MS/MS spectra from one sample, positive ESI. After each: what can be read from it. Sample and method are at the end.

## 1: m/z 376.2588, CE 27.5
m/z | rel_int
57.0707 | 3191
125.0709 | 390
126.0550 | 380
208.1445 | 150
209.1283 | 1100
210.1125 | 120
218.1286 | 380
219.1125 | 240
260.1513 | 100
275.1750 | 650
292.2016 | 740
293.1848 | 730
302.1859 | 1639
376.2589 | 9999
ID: [M+H]+ of C21H33N3O3, probably CC(C)(C)C(=O)Nc1cc(NC(=O)C(C)(C)C)cc(NC(=O)C(C)(C)C)c1. Class: Benzene and substituted derivatives. (p = 0.75).
Chance of each structure for C21H33N3O3 [M+H]+: CC(C)(C)C(=O)Nc1cc(NC(=O)C(C)(C)C)cc(NC(=O)C(C)(C)C)c1 0.75; none of these 0.25
Peaks: 57.0707: C4H9+ (piece *C(C)(C)C); 125.0709: C6H9N2O+; 126.0550: C6H8NO2+; 208.1445: C11H18N3O+; 209.1283: C11H17N2O2+; 218.1286: C12H16N3O+; 219.1125: C12H15N2O2+; 275.1750: C16H23N2O2+ (piece *c1cc(NC(=O)C(C)(C)C)cc(NC(=O)C(C)(C)C)c1); 292.2016: C16H26N3O2+ (piece *Nc1cc(NC(=O)C(C)(C)C)cc(NC(=O)C(C)(C)C)c1); 302.1859: C17H24N3O2+; 376.2589: C21H34N3O3+ precursor

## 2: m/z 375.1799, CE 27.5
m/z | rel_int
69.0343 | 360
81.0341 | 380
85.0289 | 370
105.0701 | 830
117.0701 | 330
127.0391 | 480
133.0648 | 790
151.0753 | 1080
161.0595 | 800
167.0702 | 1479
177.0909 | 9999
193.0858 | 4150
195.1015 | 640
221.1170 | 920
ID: C21H27O6+; most likely C21H26O6 as [M+H]+. No structure assigned. (p = 0.78).
Chance of each structure for C21H26O6 [M+H]+: Hexahydrocurcumin, COc1cc(CCC(=O)CC(O)CCc2ccc(O)c(OC)c2)ccc1O 0.05; CC=Cc1cc(OC)c(O)c(C(CO)Cc2cc(OC)c(O)c(OC)c2)c1 0.04; COc1cc(C2Oc3c(OC)cc(CCCO)cc3C2C)cc(OC)c1O (in silico) 0.04; none of these 0.87
Peaks: 105.0701: C8H9+; 127.0391: C6H7O3+; 133.0648: C9H9O+; 151.0753: C9H11O2+; 161.0595: C10H9O2+; 167.0702: C9H11O3+; 177.0909: C11H13O2+; 193.0858: C11H13O3+; 195.1015: C11H15O3+; 221.1170: C13H17O3+

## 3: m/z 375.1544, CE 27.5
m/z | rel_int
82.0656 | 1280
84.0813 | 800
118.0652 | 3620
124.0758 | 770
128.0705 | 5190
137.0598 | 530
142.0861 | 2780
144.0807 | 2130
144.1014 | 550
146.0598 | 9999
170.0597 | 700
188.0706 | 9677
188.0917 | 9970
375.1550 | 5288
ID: Best ion formula, uncertain: C19H23N2O6+. (p = 0.61).
Peaks: 82.0656: C5H8N+; 84.0813: C5H10N+; 118.0652: C8H8N+; 124.0758: C7H10NO+; 128.0705: C6H10NO2+; 137.0598: C8H9O2+; 142.0861: C7H12NO2+; 144.0807: C10H10N+; 144.1014: C7H14NO2+; 146.0598: C9H8NO+; 170.0597: C11H8NO+; 188.0706: C11H10NO2+; 188.0917: C8H14NO4+; 375.1550: C19H23N2O6+ precursor

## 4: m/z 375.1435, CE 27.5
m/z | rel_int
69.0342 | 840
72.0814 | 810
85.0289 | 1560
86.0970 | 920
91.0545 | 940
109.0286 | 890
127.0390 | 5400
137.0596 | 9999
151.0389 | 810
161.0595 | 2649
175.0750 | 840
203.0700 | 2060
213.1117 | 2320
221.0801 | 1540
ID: C20H23O7+; most likely C20H22O7 as [M+H]+. No structure assigned. (p = 0.74).
Peaks: 69.0342: C4H5O+; 85.0289: C4H5O2+; 91.0545: C7H7+; 109.0286: C6H5O2+; 127.0390: C6H7O3+; 137.0596: C8H9O2+; 151.0389: C8H7O3+; 161.0595: C10H9O2+; 175.0750: C11H11O2+; 203.0700: C12H11O3+; 213.1117: C11H17O4+

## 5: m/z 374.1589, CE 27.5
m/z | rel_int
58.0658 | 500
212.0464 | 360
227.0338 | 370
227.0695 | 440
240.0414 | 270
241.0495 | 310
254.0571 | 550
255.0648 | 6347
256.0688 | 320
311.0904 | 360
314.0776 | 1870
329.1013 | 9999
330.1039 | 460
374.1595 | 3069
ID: Best ion formula, uncertain: C20H24NO6+.

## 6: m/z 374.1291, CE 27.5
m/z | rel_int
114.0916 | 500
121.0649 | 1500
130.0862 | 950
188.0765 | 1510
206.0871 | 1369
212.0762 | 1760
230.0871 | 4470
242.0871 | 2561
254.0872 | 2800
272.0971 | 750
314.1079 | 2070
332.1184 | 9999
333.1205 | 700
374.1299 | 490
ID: Mass differences fit C2H2O to 332.1184, C2H4O2 to 314.1079, C5H8O4 to 242.0871, C6H10O5 to 212.0762. Low-mass fragments fit 130.0862 C6H12NO2+, 121.0649 C8H9O+.

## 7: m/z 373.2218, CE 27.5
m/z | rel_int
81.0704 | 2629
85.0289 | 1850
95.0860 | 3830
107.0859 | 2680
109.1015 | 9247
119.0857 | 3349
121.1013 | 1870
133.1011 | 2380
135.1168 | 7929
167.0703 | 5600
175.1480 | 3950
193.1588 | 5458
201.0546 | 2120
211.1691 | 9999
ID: C19H33O7+; most likely C19H32O7 as [M+H]+. No structure assigned. Class: Fatty Acyls. (p = 0.94).
Chance of each structure for C19H32O7 [M+H]+: CC1=CC(=O)CC(C)(C)C1CCC(C)OC1OC(CO)C(O)C(O)C1O 0.12; none of these 0.88
Peaks: 81.0704: C6H9+; 85.0289: C4H5O2+; 95.0860: C7H11+; 107.0859: C8H11+; 109.1015: C8H13+; 119.0857: C9H11+; 121.1013: C9H13+; 133.1011: C10H13+; 135.1168: C10H15+; 167.0703: C9H11O3+; 175.1480: C13H19+; 193.1588: C13H21O+; 201.0546: C12H9O3+; 211.1691: C13H23O2+

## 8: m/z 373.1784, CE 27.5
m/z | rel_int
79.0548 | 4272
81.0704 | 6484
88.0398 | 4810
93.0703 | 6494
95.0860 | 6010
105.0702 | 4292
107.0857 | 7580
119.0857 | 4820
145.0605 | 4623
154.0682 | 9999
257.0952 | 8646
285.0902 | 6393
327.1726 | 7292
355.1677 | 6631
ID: Mass differences fit H2O to 355.1677, CH2O2 to 327.1726. Candidate ion formulas, none certain: C17H29N2O5S+ (score 0.71, explains 89%). Top candidate: [M+H]+ of C17H28N2O5S. If C17H29N2O5S+: fragment formulas: 285.0902 C12H17N2O4S+, 257.0952 C11H17N2O3S+, 154.0682 C8H12NS+, 145.0605 C5H9N2O3+, 119.0857 C9H11+, 107.0857 C8H11+, 105.0702 C8H9+, 95.0860 C7H11+, 93.0703 C7H9+, 88.0398 C3H6NO2+, 81.0704 C6H9+, 79.0548 C6H7+.

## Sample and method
Study organism: Ziziphus jujuba
MS platform: Q Exactive
Data set: Reference metabolome of Ziziphus jujuba, several tissues, redundant spectra removed
